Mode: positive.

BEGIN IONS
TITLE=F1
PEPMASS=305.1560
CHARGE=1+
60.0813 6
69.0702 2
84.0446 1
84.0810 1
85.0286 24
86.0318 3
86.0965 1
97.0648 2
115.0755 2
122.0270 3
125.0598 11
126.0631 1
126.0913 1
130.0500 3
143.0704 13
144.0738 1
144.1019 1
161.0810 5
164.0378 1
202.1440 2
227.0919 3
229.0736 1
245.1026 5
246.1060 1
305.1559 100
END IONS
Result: Best ion formula, uncertain: C12H26NaO7+. This ion alone may not settle the call. Estimated probability 0.56. Observed at 1.5 min.

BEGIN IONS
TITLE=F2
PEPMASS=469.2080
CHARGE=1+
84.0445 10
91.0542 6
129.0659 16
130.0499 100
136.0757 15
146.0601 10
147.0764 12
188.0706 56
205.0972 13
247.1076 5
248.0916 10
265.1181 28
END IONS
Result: Peaks explained: 265.1181 C13H17N2O4+, 188.0706 C11H10NO2+, 130.0499 C5H8NO3+. Best ion formula, uncertain: C24H29N4O6+. Estimated probability 0.76. Observed at 1.6 min.

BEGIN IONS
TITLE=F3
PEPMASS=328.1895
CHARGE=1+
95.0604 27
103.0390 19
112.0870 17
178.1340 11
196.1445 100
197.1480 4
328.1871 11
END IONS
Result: Fragments with one fitting formula: 103.0390 C4H7O3+, 95.0604 C5H7N2+. Observed at 1.5 min.

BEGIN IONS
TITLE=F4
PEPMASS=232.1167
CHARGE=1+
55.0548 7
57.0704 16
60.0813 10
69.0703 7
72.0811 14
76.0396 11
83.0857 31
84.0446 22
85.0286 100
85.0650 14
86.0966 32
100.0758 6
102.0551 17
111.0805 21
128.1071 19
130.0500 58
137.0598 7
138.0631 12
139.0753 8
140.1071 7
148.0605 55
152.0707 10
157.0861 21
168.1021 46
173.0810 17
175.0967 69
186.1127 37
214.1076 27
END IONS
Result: Likely formula C10H17NO5 ([M+H]+, ion C10H18NO5+). A better scan would help confirm this. Estimated probability 0.79. Observed at 1.5 min.

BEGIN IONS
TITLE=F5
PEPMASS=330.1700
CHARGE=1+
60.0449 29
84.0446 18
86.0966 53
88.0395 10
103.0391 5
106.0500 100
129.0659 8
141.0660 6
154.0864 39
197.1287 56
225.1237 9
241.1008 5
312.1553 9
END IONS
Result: Fragments with one fitting formula: 141.0660 C6H9N2O2+, 129.0659 C5H9N2O2+, 106.0500 C3H8NO3+, 88.0395 C3H6NO2+, 86.0966 C5H12N+, 84.0446 C4H6NO+, 60.0449 C2H6NO+. Observed at 1.4 min.

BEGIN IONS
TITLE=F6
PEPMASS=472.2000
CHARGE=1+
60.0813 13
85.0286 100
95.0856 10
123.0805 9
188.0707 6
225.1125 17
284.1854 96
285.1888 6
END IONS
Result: Fragments with one fitting formula: 95.0856 C7H11+, 85.0286 C4H5O2+, 60.0813 C3H10N+. Tentative formulas, best first: C22H34NO8S+ (93% of fragment height). Observed at 1.4 min.

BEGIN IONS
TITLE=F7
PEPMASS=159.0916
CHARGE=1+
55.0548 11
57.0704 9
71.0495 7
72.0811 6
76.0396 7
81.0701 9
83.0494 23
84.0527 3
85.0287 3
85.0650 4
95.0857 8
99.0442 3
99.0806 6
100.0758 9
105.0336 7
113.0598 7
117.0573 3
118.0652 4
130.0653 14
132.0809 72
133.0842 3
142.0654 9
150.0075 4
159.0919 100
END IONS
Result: Losses from the precursor: NH3 to 142.0654, HCN to 132.0809. Fragment formulas: 142.0654 C10H8N+, 132.0809 C9H10N+, 130.0653 C9H8N+, 118.0652 C8H8N+, 81.0701 C6H9+, 55.0548 C4H7+. Likely formula C10H10N2 ([M+H]+, ion C10H11N2+). Estimated probability 0.86. Observed at 1.5 min.

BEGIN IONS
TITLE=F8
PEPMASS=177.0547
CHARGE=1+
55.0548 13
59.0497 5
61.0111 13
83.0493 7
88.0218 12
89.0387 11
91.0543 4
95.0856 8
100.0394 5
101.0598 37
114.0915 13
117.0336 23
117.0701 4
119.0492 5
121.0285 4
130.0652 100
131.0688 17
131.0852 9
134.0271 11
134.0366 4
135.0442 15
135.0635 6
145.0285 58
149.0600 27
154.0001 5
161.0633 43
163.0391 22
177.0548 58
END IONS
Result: Losses from the precursor: CO to 149.0600, CH4O to 145.0285, C2H2O to 135.0442, C2H4O2 to 117.0336. Best ion formula, uncertain: C10H9O3+. Observed at 1.4 min.

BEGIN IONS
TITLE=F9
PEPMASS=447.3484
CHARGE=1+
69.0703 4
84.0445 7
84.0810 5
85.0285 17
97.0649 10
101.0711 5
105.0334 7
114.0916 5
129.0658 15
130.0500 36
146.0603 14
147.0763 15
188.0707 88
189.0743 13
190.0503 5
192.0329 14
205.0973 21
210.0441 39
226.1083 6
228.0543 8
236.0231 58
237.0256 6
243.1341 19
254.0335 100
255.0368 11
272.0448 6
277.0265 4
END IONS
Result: Best ion formula, uncertain: C28H47O4+. The call may need more than this one scan. Some main peaks are unassigned, so the spectrum may be mixed. Observed at 1.5 min.

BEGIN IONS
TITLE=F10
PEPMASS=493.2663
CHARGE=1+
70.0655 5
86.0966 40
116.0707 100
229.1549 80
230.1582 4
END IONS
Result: Assigned ions: 229.1549 C11H21N2O3+, 116.0707 C5H10NO2+. Best ion formula, uncertain: C24H37N4O7+. Estimated probability 0.66. Observed at 1.6 min.

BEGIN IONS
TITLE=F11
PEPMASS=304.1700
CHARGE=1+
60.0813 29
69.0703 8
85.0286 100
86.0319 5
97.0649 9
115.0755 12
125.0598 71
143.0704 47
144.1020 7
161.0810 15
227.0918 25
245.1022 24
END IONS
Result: Fragments with one fitting formula: 85.0286 C4H5O2+, 69.0703 C5H9+, 60.0813 C3H10N+. Observed at 1.5 min.

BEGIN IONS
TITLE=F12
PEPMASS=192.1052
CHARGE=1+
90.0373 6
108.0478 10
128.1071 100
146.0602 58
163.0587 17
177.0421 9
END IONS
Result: Peaks explained: 128.1071 C7H14NO+, 108.0478 C3H10NOS+, 90.0373 C3H8NS+. Best ion formula, uncertain: C8H18NO2S+. Estimated probability 0.71. Observed at 1.4 min.

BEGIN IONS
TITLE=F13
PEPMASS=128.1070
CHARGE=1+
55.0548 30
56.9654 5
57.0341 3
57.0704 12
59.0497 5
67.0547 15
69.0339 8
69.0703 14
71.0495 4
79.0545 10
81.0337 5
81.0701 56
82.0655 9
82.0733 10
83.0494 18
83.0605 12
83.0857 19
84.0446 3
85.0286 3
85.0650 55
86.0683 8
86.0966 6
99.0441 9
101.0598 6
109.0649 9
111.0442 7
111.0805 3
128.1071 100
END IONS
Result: Losses from the precursor: CH3NO to 83.0857, C2H7N to 83.0494, C2H6O to 82.0655, C3H9N to 69.0339. Likely formula C7H13NO ([M+H]+, ion C7H14NO+). Estimated probability 0.73. Observed at 1.4 min.
Candidates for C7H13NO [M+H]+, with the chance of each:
3-quinuclidinol, OC1CN2CCC1CC2 0.11
1-amino-5-methylhex-4-en-3-one, CC(C)=CC(=O)CCN 0.03
not listed 0.86

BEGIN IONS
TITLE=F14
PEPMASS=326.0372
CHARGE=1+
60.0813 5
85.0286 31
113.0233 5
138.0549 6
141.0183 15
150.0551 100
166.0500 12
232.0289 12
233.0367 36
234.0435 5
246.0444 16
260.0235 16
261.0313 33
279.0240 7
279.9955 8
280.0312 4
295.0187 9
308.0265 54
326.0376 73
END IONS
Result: Losses from the precursor: H2O to 308.0265. [M+H]+ of C11H11N5O3S2, probably Urothion, CSc1c(C(O)CO)sc2nc3nc(N)[nH]c(=O)c3nc12. Estimated probability 0.76. Observed at 1.5 min.
Candidates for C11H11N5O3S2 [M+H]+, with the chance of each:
Urothion, CSc1c(C(O)CO)sc2nc3nc(N)[nH]c(=O)c3nc12 0.76
not listed 0.24

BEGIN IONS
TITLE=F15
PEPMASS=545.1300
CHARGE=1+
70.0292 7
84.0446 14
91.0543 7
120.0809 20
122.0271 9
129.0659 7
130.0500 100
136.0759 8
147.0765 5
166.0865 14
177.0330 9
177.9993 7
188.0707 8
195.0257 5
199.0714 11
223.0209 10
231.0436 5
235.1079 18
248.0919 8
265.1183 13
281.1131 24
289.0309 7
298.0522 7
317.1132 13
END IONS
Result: Fragments with one fitting formula: 147.0765 C5H11N2O3+, 130.0500 C5H8NO3+, 129.0659 C5H9N2O2+, 120.0809 C8H10N+, 91.0543 C7H7+, 84.0446 C4H6NO+, 70.0292 C3H4NO+. Observed at 1.6 min.

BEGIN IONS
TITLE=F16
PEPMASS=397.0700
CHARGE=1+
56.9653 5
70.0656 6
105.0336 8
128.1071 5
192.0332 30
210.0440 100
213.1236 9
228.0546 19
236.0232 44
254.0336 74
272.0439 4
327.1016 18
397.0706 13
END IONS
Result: Fragments with one fitting formula: 70.0656 C4H8N+. Tentative formulas, best first: C16H17N2O8S+ (88% of fragment height). Top candidate: [M+H]+ of C16H16N2O8S. Observed at 1.5 min.

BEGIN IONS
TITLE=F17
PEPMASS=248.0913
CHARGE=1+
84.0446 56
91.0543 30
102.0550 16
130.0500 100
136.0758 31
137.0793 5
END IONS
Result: Main product ions: 136.0758 C8H10NO+, 130.0500 C5H8NO3+, 84.0446 C4H6NO+. [M+H-H2O]+ of C13H15NO5; a weak lead is N-Phenylacetylglutamic acid, O=C(O)CCC(NC(=O)Cc1ccccc1)C(=O)O or something close to it. Estimated probability 0.63. Observed at 1.6 min.
Candidates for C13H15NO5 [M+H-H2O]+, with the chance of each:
N-Phenylacetylglutamic acid, O=C(O)CCC(NC(=O)Cc1ccccc1)C(=O)O 0.45
not listed 0.55

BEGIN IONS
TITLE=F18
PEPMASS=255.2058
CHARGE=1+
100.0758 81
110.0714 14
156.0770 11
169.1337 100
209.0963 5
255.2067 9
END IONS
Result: Tentative formulas, best first: C14H27N2O2+ (61% of fragment height). Observed at 1.6 min.

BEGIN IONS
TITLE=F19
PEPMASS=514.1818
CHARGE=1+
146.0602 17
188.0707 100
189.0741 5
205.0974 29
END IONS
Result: Tentative formulas, best first: C25H28N3O9+ (96% of fragment height). Observed at 1.4 min.

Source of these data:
Organism or sample type: Homo sapiens
Instrument: Q Exactive
Sample: clinical group: healthy; method: C18 positive ESI, Q Exactive; extract: methanol; material: urine
Project: Amerindians UrbanizationGradient
